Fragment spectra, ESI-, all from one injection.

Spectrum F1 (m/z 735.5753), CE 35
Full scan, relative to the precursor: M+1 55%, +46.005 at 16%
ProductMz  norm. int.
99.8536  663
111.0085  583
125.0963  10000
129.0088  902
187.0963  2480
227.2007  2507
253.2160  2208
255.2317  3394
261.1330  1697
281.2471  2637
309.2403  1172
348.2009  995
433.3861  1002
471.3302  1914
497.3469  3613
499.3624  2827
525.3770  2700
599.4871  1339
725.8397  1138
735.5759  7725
Ion C44H79O8-, likely [M-H]- of C44H80O8; structure open. Likely class: Glycerolipids. (p = 0.96). RT 7.6 min.
Peaks: 111.0085 = C5H3O3-; 125.0963 = C8H13O-; 187.0963 = C9H15O4-; 227.2007 = C14H27O2-; 253.2160 = C16H29O2-; 255.2317 = C16H31O2-; 261.1330 = C12H21O6-; 281.2471 = C18H33O2-; 309.2403 = C19H33O3-; 433.3861 = C25H53O5-; 471.3302 = C26H47O7-; 497.3469 = C28H49O7-; 499.3624 = C28H51O7-; 525.3770 = C30H53O7-; 599.4871 = C35H67O7-; 735.5759 = C44H79O8- (precursor)

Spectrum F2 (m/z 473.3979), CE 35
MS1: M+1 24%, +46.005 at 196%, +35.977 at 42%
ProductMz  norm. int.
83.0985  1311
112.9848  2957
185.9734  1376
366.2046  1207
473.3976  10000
Best ion formula, uncertain: C31H53O3-. This ion alone may not settle the call. RT 7.6 min.

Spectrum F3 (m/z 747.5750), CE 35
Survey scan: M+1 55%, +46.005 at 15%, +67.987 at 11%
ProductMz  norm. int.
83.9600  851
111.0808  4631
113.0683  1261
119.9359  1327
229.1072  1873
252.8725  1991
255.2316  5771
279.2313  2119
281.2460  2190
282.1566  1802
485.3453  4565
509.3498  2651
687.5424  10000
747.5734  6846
Best ion formula, uncertain: C45H79O8-. Likely class: Glycerolipids. A better scan would help confirm this. (p = 0.87). RT 7.6 min.
Peaks: 111.0808 = C7H11O-; 229.1072 = C11H17O5-; 255.2316 = C16H31O2-; 279.2313 = C18H31O2-; 281.2460 = C18H33O2-; 485.3453 = C27H49O7-; 509.3498 = C29H49O7-; 747.5734 = C45H79O8- (precursor)

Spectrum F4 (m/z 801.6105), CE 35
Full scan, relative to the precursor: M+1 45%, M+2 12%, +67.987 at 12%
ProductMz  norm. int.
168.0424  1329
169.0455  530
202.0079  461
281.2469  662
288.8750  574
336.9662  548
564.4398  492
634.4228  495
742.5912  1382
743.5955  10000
Likely the lipid SM 37:2;O2 (C42H83N2O6P, [M+CH3COO]-). (p = 0.74). RT 7.6 min.
Peaks: 168.0424 = C4H11NO4P-; 281.2469 = C18H33O2-; 564.4398 = C30H63NO6P-; 743.5955 = C43H84O7P- loss of CH2N2O

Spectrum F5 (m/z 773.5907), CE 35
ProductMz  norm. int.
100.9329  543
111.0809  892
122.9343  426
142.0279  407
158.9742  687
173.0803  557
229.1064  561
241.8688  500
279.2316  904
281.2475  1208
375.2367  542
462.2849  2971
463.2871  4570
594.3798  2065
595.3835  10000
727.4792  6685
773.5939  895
Composition C47H81O8-; not identified further. Much of the strong signal is not assigned to this ion. The spectrum may be mixed. RT 7.6 min.

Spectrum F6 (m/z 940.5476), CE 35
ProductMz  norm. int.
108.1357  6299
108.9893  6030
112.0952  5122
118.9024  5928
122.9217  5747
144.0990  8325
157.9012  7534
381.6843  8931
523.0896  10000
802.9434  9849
Best ion formula, uncertain: C52H78NO14-. A better scan would help confirm this. Much of the strong signal is not assigned to this ion. The spectrum may be mixed. RT 7.6 min.

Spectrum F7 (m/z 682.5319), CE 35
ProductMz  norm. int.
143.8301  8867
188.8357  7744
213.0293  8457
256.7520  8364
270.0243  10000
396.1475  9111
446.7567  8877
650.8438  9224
Reads as inorganic or metal-containing ion. (p = 0.65). RT 7.6 min.

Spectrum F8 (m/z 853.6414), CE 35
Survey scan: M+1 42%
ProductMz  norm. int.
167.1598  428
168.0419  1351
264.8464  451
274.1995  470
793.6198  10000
Tentatively the lipid PE-Cer 44:4;O2 (C46H87N2O6P, [M+CH3COO]-). A better scan would help confirm this. (p = 0.69). RT 7.6 min.
Peaks: 168.0419 = C4H11NO4P-; 274.1995 = C14H28NO4-; 793.6198 = C46H86N2O6P- loss of C2H4O2

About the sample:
Organism or sample type: Homo sapiens
Acquired on: Obitrap ID-X Tribrid
This injection: time: 2-10 days (fresh, pre-placement); method: HILIC, negative ESI, metabolomics; decomposition stage: Fresh; material: tibial bone; clinical group: deceased body donor
Project: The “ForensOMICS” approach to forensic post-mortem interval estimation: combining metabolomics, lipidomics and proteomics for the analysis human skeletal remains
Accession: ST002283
